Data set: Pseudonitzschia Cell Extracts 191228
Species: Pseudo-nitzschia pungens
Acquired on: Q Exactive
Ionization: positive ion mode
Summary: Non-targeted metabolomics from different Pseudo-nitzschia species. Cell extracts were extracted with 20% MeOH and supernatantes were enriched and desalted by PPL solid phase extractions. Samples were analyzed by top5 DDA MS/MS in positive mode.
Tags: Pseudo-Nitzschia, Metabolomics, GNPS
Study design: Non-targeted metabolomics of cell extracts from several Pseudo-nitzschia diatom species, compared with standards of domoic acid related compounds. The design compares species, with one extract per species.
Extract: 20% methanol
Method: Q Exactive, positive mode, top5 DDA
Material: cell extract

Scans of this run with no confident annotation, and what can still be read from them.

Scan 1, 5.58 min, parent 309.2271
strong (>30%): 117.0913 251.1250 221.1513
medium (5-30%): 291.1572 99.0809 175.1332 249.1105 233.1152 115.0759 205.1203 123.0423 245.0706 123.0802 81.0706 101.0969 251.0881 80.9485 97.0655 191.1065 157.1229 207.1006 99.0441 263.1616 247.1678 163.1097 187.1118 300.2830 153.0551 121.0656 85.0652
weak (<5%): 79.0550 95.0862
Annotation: C15H33O6+; most likely C15H32O6 as [M+H]+. No structure assigned.

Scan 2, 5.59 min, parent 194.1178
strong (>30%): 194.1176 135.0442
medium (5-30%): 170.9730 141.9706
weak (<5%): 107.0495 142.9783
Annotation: The ion is C11H16NO2+. A better scan would help confirm this.
Peak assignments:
107.0495 C7H7O+
135.0442 C8H7O2+
194.1176 precursor

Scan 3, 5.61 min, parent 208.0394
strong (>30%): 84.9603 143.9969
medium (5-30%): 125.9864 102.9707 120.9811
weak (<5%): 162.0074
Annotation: Reads as calcium adduct ion (CaC7H10N3O2+).

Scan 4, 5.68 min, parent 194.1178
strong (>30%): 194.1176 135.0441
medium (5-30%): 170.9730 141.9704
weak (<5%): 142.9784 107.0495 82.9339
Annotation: The ion is C11H16NO2+. A better scan would help confirm this.
Peak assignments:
107.0495 C7H7O+
135.0441 C8H7O2+
194.1176 precursor

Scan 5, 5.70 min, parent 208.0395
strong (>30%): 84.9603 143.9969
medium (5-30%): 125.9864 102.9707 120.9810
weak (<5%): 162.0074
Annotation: Reads as calcium adduct ion (CaC7H10N3O2+).

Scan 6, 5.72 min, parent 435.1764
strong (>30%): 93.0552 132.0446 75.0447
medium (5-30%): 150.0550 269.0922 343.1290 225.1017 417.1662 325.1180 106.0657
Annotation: C21H27N2O8+; most likely C21H26N2O8 as [M+H]+. No structure assigned. Class: Benzene and substituted derivatives.
Peak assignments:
75.0447 C3H7O2+
93.0552 C3H9O3+
106.0657 C7H8N+
132.0446 C8H6NO+
150.0550 C8H8NO2+
269.0922 C15H13N2O3+
343.1290 C18H19N2O5+
417.1662 C21H25N2O7+
Chance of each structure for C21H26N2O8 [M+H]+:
O=C(Nc1ccc(Cc2ccc(NC(=O)OCC(O)CO)cc2)cc1)OCC(O)CO (in silico) (0.20)
O=C(Nc1ccc(Cc2ccc(NC(=O)OC(CO)CO)cc2)cc1)OC(CO)CO (0.03)
other (0.77)

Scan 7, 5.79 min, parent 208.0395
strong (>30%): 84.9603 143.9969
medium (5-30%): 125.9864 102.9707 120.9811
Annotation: Reads as calcium adduct ion (CaC7H10N3O2+).

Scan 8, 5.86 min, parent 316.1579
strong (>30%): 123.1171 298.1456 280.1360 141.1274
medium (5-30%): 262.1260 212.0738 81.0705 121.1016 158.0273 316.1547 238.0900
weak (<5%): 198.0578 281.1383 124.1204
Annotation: C15H26NO4S+; most likely C15H25NO4S as [M+H]+. No structure assigned.
Peak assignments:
81.0705 C6H9+
121.1016 C9H13+
123.1171 C9H15+
141.1274 C9H17O+
158.0273 C6H8NO2S+
198.0578 C9H12NO2S+
212.0738 C10H14NO2S+
238.0900 C12H16NO2S+
262.1260 C15H20NOS+
316.1547 precursor

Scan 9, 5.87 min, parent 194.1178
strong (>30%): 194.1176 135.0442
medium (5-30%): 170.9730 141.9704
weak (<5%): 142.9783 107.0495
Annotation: The ion is C11H16NO2+. A better scan would help confirm this.
Peak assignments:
107.0495 C7H7O+
135.0442 C8H7O2+
194.1176 precursor

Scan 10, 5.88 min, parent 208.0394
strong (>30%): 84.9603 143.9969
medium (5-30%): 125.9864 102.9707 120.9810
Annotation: Reads as calcium adduct ion (CaC7H10N3O2+).

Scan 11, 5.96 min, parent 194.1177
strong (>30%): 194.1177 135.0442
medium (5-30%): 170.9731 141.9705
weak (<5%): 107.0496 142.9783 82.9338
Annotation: Best ion formula, uncertain: C11H16NO2+. This spectrum alone may not be enough to confirm it.
Peak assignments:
107.0496 C7H7O+
135.0442 C8H7O2+
194.1177 precursor

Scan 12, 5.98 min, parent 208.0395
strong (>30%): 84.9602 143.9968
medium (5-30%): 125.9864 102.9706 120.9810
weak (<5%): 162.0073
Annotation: Reads as calcium adduct ion (CaC7H10N3O2+).

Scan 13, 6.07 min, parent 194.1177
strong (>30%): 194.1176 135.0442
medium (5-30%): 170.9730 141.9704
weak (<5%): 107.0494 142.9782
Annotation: Best ion formula, uncertain: C11H16NO2+. Another ion of the same compound would help confirm this.
Peak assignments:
107.0494 C7H7O+
135.0442 C8H7O2+
194.1176 precursor

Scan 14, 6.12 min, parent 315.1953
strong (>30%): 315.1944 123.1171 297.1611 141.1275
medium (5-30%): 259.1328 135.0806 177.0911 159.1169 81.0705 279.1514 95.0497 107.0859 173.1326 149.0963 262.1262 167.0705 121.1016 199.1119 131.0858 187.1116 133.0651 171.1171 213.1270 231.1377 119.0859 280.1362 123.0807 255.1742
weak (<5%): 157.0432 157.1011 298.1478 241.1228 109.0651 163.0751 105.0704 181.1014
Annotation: C20H27O3+; most likely C20H26O3 as [M+H]+. No structure assigned.
Peak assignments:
81.0705 C6H9+
95.0497 C6H7O+
105.0704 C8H9+
107.0859 C8H11+
109.0651 C7H9O+
119.0859 C9H11+
121.1016 C9H13+
123.0807 C8H11O+
123.1171 C9H15+
131.0858 C10H11+
133.0651 C9H9O+
135.0806 C9H11O+
141.1275 C9H17O+
149.0963 C10H13O+
157.1011 C12H13+
159.1169 C12H15+
163.0751 C10H11O2+
167.0705 C9H11O3+
171.1171 C13H15+
173.1326 C13H17+
177.0911 C11H13O2+
181.1014 C14H13+
187.1116 C13H15O+
199.1119 C14H15O+
213.1270 C15H17O+
231.1377 C15H19O2+
241.1228 C16H17O2+
255.1742 C18H23O+
259.1328 C16H19O3+
315.1944 precursor
Chance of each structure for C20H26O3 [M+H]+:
4-Oxoretinoic acid, CC(C=CC1=C(C)C(=O)CCC1(C)C)=CC=CC(C)=CC(=O)O (0.12)
other (0.88)

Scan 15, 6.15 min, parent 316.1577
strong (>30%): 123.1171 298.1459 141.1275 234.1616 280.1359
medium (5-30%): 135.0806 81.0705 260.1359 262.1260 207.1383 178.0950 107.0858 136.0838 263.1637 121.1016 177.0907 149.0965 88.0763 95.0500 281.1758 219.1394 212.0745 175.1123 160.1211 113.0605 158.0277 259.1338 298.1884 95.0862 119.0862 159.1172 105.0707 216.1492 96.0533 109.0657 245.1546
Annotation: C15H26NO4S+; most likely C15H25NO4S as [M+H]+. No structure assigned.
Peak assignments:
81.0705 C6H9+
88.0763 C4H10NO+
95.0500 C6H7O+
95.0862 C7H11+
105.0707 C8H9+
107.0858 C8H11+
109.0657 C7H9O+
113.0605 C6H9O2+
119.0862 C9H11+
121.1016 C9H13+
123.1171 C9H15+
135.0806 C9H11O+
141.1275 C9H17O+
149.0965 C10H13O+
158.0277 C6H8NO2S+
159.1172 C12H15+
175.1123 C12H15O+
177.0907 C11H13O2+
207.1383 C13H19O2+
212.0745 C10H14NO2S+
219.1394 C14H19O2+
234.1616 C15H22O2+•
262.1260 C15H20NOS+
Chance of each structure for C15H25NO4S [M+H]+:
CCC(C)C(=O)NS(=O)(=O)CC12CCC(CC1=O)C2(C)C (0.10)
CC1(C)C2CCC1(CS(=O)(=O)NCC1(CO)CC1)C(=O)C2 (0.04)
other (0.86)

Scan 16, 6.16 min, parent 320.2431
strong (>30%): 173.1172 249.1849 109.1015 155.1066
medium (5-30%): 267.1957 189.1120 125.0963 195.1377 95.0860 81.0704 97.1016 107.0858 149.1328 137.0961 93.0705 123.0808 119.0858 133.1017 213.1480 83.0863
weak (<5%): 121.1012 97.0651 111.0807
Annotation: A weak lead: FA 16:1;O3, C16H30O5, [M+NH4]+.
Peak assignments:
81.0704 C6H9+
83.0863 C6H11+
93.0705 C7H9+
95.0860 C7H11+
97.0651 C6H9O+
97.1016 C7H13+
107.0858 C8H11+
109.1015 C8H13+
111.0807 C7H11O+
119.0858 C9H11+
121.1012 C9H13+
123.0808 C8H11O+
125.0963 C8H13O+
133.1017 C10H13+
137.0961 C9H13O+
149.1328 C11H17+
155.1066 C9H15O2+
173.1172 C9H17O3+
189.1120 C9H17O4+
249.1849 C16H25O2+
267.1957 C16H27O3+
